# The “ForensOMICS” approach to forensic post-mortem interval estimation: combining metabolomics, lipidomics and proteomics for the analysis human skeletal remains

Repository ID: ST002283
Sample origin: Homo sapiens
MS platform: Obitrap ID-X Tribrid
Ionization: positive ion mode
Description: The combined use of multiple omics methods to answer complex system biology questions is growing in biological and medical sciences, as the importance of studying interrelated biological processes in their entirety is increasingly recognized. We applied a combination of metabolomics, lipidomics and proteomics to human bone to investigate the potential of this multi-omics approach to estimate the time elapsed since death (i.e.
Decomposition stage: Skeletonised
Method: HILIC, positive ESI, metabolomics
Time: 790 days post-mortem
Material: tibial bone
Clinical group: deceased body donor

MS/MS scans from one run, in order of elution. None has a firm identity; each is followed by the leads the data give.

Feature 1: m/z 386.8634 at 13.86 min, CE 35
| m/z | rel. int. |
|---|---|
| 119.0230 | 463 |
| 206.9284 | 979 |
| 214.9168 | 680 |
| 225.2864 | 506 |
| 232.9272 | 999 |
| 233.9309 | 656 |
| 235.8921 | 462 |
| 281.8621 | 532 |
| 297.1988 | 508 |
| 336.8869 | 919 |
Reads as inorganic or metal-containing ion.

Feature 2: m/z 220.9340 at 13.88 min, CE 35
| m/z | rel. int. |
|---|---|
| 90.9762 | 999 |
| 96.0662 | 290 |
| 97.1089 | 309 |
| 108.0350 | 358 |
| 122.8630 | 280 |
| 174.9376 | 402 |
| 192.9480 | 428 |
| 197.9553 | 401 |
Reads as inorganic or metal-containing ion.

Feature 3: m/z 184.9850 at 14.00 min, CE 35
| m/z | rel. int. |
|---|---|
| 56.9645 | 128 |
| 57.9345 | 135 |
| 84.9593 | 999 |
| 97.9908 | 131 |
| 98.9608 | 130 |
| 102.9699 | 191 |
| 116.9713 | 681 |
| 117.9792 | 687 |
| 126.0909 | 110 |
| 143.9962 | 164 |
Reads as inorganic or metal-containing ion. The spectrum may be mixed.

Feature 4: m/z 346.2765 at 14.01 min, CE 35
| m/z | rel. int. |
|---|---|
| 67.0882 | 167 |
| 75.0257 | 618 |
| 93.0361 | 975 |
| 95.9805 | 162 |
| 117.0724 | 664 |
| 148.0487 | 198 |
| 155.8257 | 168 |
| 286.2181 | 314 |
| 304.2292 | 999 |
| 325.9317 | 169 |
Mass differences fit C3H6 to 304.2292. Formula candidates: C19H40NO2S+ (score 0.33, explains 56%). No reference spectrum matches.

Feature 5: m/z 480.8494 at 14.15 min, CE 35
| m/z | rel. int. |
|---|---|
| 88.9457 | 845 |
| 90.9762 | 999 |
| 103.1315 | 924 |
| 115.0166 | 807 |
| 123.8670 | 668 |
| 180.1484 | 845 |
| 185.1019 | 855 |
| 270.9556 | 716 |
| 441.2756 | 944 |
Reads as inorganic or metal-containing ion. This scan alone may not settle the call.

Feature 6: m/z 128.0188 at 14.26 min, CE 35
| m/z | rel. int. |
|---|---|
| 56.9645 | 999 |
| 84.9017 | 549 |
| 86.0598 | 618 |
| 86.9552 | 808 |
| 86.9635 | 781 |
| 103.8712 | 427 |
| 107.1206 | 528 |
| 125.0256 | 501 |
Reads as inorganic or metal-containing ion. The spectrum may be mixed.

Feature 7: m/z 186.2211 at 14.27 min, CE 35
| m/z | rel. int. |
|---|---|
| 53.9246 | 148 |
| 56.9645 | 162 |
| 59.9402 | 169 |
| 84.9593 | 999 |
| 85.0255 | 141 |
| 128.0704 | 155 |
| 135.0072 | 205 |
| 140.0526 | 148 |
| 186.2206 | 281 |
Ion formula probably C12H28N+. Much of the strong signal is not assigned to this ion.

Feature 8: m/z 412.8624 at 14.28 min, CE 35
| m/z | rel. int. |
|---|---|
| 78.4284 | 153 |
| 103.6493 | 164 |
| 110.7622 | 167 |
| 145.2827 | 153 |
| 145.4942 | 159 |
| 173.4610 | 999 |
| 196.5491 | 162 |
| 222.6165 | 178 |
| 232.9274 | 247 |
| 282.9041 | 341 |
Reads as inorganic or metal-containing ion. This scan alone may not settle the call.
